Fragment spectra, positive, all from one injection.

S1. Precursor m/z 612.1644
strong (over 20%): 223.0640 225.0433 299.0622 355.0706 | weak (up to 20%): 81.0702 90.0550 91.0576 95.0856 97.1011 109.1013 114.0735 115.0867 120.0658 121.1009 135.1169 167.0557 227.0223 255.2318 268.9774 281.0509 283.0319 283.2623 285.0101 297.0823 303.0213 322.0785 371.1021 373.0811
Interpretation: Reads as siloxane background ion. RT 744 s.

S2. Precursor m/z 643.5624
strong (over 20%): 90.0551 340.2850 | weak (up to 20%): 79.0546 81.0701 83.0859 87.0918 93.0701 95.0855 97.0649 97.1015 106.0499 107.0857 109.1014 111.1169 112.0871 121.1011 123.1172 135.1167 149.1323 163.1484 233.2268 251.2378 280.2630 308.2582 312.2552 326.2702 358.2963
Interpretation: Ion formula probably C37H75N2O6+. RT 735 s.
Fragment ions: 81.0701 C6H9+ | 90.0551 C3H8NO2+ | 95.0855 C7H11+ | 97.1015 C7H13+ | 121.1011 C9H13+ | 135.1167 C10H15+ | 233.2268 C17H29+ | 280.2630 C18H34NO+ | 340.2850 C20H38NO3+ | 358.2963 C20H40NO4+

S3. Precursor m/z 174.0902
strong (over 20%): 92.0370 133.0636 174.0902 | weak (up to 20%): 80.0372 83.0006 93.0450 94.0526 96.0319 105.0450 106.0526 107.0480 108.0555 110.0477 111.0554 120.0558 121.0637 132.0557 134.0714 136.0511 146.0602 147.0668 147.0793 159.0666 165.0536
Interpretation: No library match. No confident formula. Low-mass fragments fit 132.0557 C7H6N3+. RT 736 s.

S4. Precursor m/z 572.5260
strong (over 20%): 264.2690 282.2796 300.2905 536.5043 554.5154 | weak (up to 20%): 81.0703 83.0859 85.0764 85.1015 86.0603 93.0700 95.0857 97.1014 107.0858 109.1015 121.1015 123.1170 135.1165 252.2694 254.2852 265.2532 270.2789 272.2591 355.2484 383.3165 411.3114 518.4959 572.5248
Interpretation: A weak lead: Cer 34:0;O4, C34H69NO5, [M+H]+. RT 742 s.
Fragment ions: 81.0703 C6H9+ | 83.0859 C6H11+ | 85.1015 C6H13+ | 86.0603 C4H8NO+ | 93.0700 C7H9+ | 95.0857 C7H11+ | 97.1014 C7H13+ | 109.1015 C8H13+ | 121.1015 C9H13+ | 123.1170 C9H15+ | 135.1165 C10H15+ | 252.2694 C17H34N+ | 254.2852 C17H36N+ | 264.2690 C18H34N+ | 265.2532 C18H33O+ | 270.2789 C17H36NO+ | 272.2591 C16H34NO2+ | 282.2796 C18H36NO+ | 300.2905 C18H38NO2+ | 536.5043 C34H66NO3+ loss of 2 H2O | 554.5154 C34H68NO4+ loss of H2O | 572.5248 C34H70NO5+ (precursor)

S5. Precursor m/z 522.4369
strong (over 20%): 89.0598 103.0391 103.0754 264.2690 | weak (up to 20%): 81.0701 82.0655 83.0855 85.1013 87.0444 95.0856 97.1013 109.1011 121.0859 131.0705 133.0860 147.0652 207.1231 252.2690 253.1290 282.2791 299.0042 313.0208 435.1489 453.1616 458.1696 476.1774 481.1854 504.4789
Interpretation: Ion formula probably C28H60NO7+. Another ion of the same compound would help confirm this. RT 735 s.
Fragment ions: 81.0701 C6H9+ | 82.0655 C5H8N+ | 83.0855 C6H11+ | 85.1013 C6H13+ | 87.0444 C4H7O2+ | 95.0856 C7H11+ | 97.1013 C7H13+ | 103.0391 C4H7O3+ | 103.0754 C5H11O2+ | 109.1011 C8H13+ | 121.0859 C5H13O3+ | 131.0705 C6H11O3+ | 147.0652 C6H11O4+ | 207.1231 C9H19O5+ | 252.2690 C17H34N+ | 253.1290 C10H21O7+ | 264.2690 C18H34N+ | 282.2791 C18H36NO+

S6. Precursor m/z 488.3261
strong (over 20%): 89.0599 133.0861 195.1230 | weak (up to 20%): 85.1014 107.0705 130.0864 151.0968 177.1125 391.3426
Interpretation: [M+NH4]+ of C22H46O8S; probably CCCCCCCCCCCCCCOCCOCCOCCOCCOS(=O)(=O)O or a near isomer. Class: Organic sulfuric acids and derivatives. RT 749 s.
Possible structures for C22H46O8S [M+NH4]+ (probability): CCCCCCCCCCCCCCOCCOCCOCCOCCOS(=O)(=O)O 0.73 | not listed 0.27
Fragment ions: 85.1014 C6H13+ | 89.0599 C4H9O2+ | 107.0705 C4H11O3+ | 151.0968 C6H15O4+ | 177.1125 C8H17O4+ | 195.1230 C8H19O5+ | 391.3426 C22H47O5+ loss of H3NO3S

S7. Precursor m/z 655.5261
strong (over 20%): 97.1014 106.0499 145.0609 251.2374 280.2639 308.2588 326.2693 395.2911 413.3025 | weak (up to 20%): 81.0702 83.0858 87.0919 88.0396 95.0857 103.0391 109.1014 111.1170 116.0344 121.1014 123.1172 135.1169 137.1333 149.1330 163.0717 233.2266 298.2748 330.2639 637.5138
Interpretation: Likely formula C37H70N2O7 ([M+H]+, ion C37H71N2O7+). RT 735 s.
Possible structures for C37H70N2O7 [M+H]+ (probability): CC(C)CCCCCCCCCCCC(=O)OC(CCCCCCCCCCCC(C)C)CC(=O)NCC(=O)NC(CO)C(=O)O 0.30 | NAGlySer 15:0/17:0, CCCCCCCCCCCCCCC(=O)OC(CCCCCCCC)CCCCCCCC(=O)NCC(=O)NC(CO)C(=O)O 0.03 | not listed 0.67
Fragment ions: 81.0702 C6H9+ | 83.0858 C6H11+ | 87.0919 C4H11N2+ | 88.0396 C3H6NO2+ | 95.0857 C7H11+ | 97.1014 C7H13+ | 103.0391 C4H7O3+ | 106.0499 C3H8NO3+ | 109.1014 C8H13+ | 111.1170 C8H15+ | 116.0344 C4H6NO3+ | 121.1014 C9H13+ | 123.1172 C9H15+ | 135.1169 C10H15+ | 137.1333 C10H17+ | 145.0609 C5H9N2O3+ | 149.1330 C11H17+ | 163.0717 C5H11N2O4+ | 233.2266 C17H29+ | 251.2374 C17H31O+ | 280.2639 C18H34NO+ | 298.2748 C18H36NO2+ | 308.2588 C19H34NO2+ | 326.2693 C19H36NO3+ | 330.2639 C18H36NO4+ | 395.2911 C22H39N2O4+ | 413.3025 C22H41N2O5+

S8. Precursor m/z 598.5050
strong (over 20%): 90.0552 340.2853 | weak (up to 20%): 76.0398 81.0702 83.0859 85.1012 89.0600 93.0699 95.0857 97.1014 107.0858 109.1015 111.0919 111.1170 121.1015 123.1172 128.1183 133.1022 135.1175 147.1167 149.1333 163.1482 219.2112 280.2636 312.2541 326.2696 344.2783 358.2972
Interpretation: Likely formula C35H67NO6 ([M+H]+, ion C35H68NO6+). Class: Carboxylic acids and derivatives. RT 741 s.
Fragment ions: 76.0398 C2H6NO2+ | 81.0702 C6H9+ | 83.0859 C6H11+ | 90.0552 C3H8NO2+ | 95.0857 C7H11+ | 97.1014 C7H13+ | 107.0858 C8H11+ | 109.1015 C8H13+ | 121.1015 C9H13+ | 135.1175 C10H15+ | 326.2696 C19H36NO3+ | 340.2853 C20H38NO3+

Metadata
Source given for the study: environmental samples
Acquired on: Q Exactive
Material: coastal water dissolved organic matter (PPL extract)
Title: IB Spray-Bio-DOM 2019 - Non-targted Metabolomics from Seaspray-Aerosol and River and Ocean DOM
